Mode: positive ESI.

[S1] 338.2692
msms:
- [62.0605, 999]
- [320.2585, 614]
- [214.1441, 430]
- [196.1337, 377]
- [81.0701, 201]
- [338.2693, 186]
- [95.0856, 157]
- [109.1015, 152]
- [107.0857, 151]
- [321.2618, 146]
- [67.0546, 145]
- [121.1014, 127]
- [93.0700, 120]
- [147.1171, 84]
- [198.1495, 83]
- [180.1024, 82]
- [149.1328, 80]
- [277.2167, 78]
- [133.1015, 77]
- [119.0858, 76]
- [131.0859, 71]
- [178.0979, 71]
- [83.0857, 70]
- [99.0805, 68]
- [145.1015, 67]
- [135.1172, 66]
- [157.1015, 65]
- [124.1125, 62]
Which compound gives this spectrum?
Mass differences fit H2O to 320.2585. Assigned ions: 320.2585 C20H34NO2+, 214.1441 C11H20NO3+, 196.1337 C11H18NO2+, 62.0605 C2H8NO+. A weak lead: NAE 18:3;O, C20H35NO3, [M+H]+. RT = 208 s

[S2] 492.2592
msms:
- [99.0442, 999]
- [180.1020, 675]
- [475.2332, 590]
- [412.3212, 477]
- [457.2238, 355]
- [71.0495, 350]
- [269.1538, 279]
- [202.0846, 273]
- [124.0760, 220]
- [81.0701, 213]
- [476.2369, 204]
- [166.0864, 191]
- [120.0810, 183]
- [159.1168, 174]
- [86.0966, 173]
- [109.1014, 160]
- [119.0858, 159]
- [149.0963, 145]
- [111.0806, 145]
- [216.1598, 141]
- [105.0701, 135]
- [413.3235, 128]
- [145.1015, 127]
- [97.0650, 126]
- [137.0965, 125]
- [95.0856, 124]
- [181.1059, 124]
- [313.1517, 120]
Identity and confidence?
Mass differences fit NH3 to 475.2332, H2O + NH3 to 457.2238. Fragment formulas: 475.2332 C26H35O8+, 457.2238 C26H33O7+, 269.1538 C18H21O2+, 180.1020 C10H14NO2+, 99.0442 C5H7O2+, 71.0495 C4H7O+. Ion formula probably C26H38NO8+. RT = 207 s

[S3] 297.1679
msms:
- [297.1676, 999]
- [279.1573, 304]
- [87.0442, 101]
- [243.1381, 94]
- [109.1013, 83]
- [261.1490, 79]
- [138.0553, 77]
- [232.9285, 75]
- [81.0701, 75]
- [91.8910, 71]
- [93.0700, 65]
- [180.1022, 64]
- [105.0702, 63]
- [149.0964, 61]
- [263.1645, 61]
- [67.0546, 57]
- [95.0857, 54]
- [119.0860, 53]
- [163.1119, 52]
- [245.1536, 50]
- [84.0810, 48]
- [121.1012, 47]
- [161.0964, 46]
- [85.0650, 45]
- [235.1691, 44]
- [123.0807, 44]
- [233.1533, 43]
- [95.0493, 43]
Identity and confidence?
Mass differences fit H2O to 279.1573. Small ions: 109.1013 C8H13+, 105.0702 C8H9+, 93.0700 C7H9+, 87.0442 C4H7O2+, 81.0701 C6H9+. RT = 207 s

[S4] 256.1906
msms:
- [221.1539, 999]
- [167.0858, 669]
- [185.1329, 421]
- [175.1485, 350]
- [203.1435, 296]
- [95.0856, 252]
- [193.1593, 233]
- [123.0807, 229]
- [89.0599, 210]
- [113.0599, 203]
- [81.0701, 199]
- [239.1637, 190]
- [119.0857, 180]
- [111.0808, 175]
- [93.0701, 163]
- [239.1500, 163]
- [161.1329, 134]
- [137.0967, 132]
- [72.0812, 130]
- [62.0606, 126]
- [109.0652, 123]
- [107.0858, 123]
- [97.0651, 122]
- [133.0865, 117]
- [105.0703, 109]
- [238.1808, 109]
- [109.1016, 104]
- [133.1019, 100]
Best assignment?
Mass differences fit NH3 to 239.1637, H2O to 238.1808, H2O + NH3 to 221.1539. A weak lead: NAE 12:2;O, C14H25NO3, [M+H]+. This scan alone may not settle the call. RT = 208 s

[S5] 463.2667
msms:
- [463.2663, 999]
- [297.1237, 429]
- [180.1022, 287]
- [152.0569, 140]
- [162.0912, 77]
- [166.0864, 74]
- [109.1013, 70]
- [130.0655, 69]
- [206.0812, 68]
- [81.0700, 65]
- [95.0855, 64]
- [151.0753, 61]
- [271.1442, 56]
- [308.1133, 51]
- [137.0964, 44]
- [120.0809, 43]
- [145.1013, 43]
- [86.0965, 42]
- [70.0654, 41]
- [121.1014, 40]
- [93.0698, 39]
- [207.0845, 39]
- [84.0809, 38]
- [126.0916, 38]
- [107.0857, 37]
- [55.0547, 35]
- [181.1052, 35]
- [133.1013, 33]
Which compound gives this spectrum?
Small ions: 137.0964 C9H13O+, 130.0655 C9H8N+, 109.1013 C8H13+, 95.0855 C7H11+, 81.0700 C6H9+. Possible markers: 130.0655 (indole methylene). RT = 207 s

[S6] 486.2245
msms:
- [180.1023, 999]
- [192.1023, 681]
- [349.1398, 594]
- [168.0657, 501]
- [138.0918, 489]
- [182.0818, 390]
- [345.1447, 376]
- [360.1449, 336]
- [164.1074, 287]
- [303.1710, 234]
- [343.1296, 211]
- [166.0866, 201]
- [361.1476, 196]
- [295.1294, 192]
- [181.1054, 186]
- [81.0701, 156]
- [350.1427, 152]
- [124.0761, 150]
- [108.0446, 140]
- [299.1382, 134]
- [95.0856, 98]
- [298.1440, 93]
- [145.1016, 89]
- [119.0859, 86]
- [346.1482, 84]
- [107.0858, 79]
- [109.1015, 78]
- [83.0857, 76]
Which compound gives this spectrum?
Small ions: 168.0657 C8H10NO3+, 164.1074 C10H14NO+, 138.0918 C8H12NO+, 124.0761 C7H10NO+, 81.0701 C6H9+. Candidate ion formulas, none certain: C25H32N3O7+ (93% of fragment height). RT = 207 s

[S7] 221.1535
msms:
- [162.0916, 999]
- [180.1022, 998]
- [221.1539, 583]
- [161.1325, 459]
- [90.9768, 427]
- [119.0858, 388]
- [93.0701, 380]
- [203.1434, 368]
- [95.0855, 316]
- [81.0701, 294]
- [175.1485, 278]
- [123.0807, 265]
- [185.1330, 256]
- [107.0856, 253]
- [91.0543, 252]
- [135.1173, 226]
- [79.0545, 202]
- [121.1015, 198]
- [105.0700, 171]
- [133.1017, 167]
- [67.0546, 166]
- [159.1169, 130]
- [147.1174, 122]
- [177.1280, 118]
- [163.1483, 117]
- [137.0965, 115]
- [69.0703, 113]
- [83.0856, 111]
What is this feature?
Mass differences fit H2O to 203.1434, 2 H2O to 185.1330, CH2O2 to 175.1485, C2H4O2 to 161.1325. Fragment formulas: 161.1325 C12H17+, 119.0858 C9H11+, 93.0701 C7H9+. Ion formula C14H21O2+; adduct and structure open. RT = 208 s

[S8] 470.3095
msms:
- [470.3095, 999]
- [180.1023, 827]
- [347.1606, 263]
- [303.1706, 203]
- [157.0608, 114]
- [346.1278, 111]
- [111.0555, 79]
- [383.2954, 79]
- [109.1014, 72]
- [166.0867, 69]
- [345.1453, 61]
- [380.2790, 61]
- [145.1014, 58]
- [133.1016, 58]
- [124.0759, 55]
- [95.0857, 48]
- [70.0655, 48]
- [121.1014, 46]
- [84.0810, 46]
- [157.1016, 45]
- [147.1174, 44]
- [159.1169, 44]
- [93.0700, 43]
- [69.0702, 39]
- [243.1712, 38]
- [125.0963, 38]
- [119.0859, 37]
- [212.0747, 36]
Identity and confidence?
Small ions: 157.0608 C6H9N2O3+, 145.1014 C11H13+, 133.1016 C10H13+, 111.0555 C5H7N2O+, 109.1014 C8H13+. RT = 206 s

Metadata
Source: Homo sapiens
Mass spectrometer: Q Exactive
Preparation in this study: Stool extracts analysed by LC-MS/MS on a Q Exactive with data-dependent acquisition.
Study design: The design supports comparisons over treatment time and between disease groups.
Material: feces
Time: week 2
Clinical group: ulcerative colitis
Title: Untargeted Metabolomics Samples UCSD
Keywords: untargeted metabolomics, LCMS
